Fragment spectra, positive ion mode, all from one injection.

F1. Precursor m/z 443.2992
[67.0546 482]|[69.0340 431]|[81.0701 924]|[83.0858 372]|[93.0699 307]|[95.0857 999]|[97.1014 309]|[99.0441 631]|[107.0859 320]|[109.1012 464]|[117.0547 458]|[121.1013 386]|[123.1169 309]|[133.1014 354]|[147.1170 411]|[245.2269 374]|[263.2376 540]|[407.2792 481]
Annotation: Mass differences fit 2 H2O to 407.2792. Fragments with one fitting formula: 147.1170 C11H15+, 133.1014 C10H13+, 123.1169 C9H15+, 121.1013 C9H13+, 117.0547 C5H9O3+, 109.1012 C8H13+, 107.0859 C8H11+, 99.0441 C5H7O2+, 97.1014 C7H13+, 95.0857 C7H11+, 93.0699 C7H9+, 83.0858 C6H11+, 81.0701 C6H9+, 69.0340 C4H5O+, 67.0546 C5H7+. No confident formula. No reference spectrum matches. It comes off at 6.7 min.

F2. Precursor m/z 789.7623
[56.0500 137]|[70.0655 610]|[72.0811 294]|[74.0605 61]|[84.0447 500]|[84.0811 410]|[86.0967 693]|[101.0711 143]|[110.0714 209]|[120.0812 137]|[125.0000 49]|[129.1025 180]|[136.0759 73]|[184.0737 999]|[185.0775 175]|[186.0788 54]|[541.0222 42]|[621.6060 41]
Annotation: Fragments with one fitting formula: 136.0759 C8H10NO+, 129.1025 C6H13N2O+, 120.0812 C8H10N+, 110.0714 C5H8N3+, 101.0711 C4H9N2O+, 86.0967 C5H12N+, 84.0811 C5H10N+, 84.0447 C4H6NO+, 74.0605 C3H8NO+, 72.0811 C4H10N+, 70.0655 C4H8N+, 56.0500 C3H6N+. Often a marker: 110.0714 (histidine immonium), 84.0811 (lysine or pipecolate immonium), 84.0447 (glutamate or glutamine fragment); isomers are possible. No confident formula. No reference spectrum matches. It comes off at 5.4 min.

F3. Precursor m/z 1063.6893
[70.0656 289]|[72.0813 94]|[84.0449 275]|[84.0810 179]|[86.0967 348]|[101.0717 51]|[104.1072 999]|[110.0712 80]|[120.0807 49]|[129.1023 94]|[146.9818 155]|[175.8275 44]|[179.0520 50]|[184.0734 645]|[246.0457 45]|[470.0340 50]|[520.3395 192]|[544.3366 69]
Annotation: Fragments with one fitting formula: 129.1023 C6H13N2O+, 110.0712 C5H8N3+, 104.1072 C5H14NO+, 101.0717 C4H9N2O+, 86.0967 C5H12N+, 84.0810 C5H10N+, 84.0449 C4H6NO+, 72.0813 C4H10N+, 70.0656 C4H8N+. Often a marker: 104.1072 (choline), 84.0810 (lysine or pipecolate immonium), 84.0449 (glutamate or glutamine fragment); isomers are possible. No confident formula. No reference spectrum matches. It comes off at 6.1 min.

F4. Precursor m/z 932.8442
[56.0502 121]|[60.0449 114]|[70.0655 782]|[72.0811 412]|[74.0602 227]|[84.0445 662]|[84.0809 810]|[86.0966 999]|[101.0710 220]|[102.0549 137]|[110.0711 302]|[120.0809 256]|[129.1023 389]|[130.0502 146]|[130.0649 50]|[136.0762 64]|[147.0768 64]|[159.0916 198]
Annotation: Fragments with one fitting formula: 159.0916 C10H11N2+, 147.0768 C5H11N2O3+, 136.0762 C8H10NO+, 130.0649 C9H8N+, 130.0502 C5H8NO3+, 129.1023 C6H13N2O+, 120.0809 C8H10N+, 110.0711 C5H8N3+, 102.0549 C4H8NO2+, 101.0710 C4H9N2O+, 86.0966 C5H12N+, 84.0809 C5H10N+, 84.0445 C4H6NO+, 74.0602 C3H8NO+, 72.0811 C4H10N+, 70.0655 C4H8N+, 60.0449 C2H6NO+, 56.0502 C3H6N+. Often a marker: 159.0916 (tryptophan immonium), 120.0809 (phenylalanine immonium), 110.0711 (histidine immonium); isomers are possible. No confident formula. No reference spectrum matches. It comes off at 5.8 min.

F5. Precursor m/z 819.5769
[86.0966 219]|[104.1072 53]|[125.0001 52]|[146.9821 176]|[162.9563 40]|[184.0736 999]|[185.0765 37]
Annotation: Fragments with one fitting formula: 104.1072 C5H14NO+, 86.0966 C5H12N+. No confident formula. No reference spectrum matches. It comes off at 6.9 min.

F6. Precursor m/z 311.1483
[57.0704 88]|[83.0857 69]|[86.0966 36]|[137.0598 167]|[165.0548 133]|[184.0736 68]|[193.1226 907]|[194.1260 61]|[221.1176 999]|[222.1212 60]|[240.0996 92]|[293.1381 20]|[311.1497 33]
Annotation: Ranked ion formulas (unconfirmed): C16H23O6+ (81% of fragment height). The first would be C16H22O6 as [M+H]+. If C16H23O6+: fragment formulas: 221.1176 C13H17O3+, 193.1226 C12H17O2+, 165.0548 C9H9O3+, 137.0598 C8H9O2+, 83.0857 C6H11+, 57.0704 C4H9+. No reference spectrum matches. It comes off at 6.1 min.

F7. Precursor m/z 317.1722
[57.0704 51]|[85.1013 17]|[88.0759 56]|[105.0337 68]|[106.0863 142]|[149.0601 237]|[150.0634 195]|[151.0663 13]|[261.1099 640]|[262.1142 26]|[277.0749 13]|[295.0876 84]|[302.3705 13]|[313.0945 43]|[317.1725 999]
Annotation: Best ion formula, uncertain: C17H26NaO4+. (p = 0.70). It comes off at 5.8 min.
Annotated peaks: 317.1725 = C17H26NaO4+ (precursor); 261.1099 = C13H18NaO4+ (C4H8 lost); 149.0601 = C9H9O2+; 105.0337 = C7H5O+; 57.0704 = C4H9+

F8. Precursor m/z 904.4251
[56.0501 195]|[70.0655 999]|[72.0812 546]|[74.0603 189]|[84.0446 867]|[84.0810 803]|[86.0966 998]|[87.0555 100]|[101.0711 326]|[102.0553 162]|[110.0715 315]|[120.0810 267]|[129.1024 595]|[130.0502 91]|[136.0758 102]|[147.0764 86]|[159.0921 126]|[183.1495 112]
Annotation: Fragments with one fitting formula: 159.0921 C10H11N2+, 147.0764 C5H11N2O3+, 136.0758 C8H10NO+, 130.0502 C5H8NO3+, 129.1024 C6H13N2O+, 120.0810 C8H10N+, 110.0715 C5H8N3+, 102.0553 C4H8NO2+, 101.0711 C4H9N2O+, 87.0555 C3H7N2O+, 86.0966 C5H12N+, 84.0810 C5H10N+, 84.0446 C4H6NO+, 74.0603 C3H8NO+, 72.0812 C4H10N+, 70.0655 C4H8N+, 56.0501 C3H6N+. Often a marker: 120.0810 (phenylalanine immonium), 110.0715 (histidine immonium), 86.0966 (leucine or isoleucine immonium); isomers are possible. No confident formula. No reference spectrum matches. It comes off at 5.5 min.
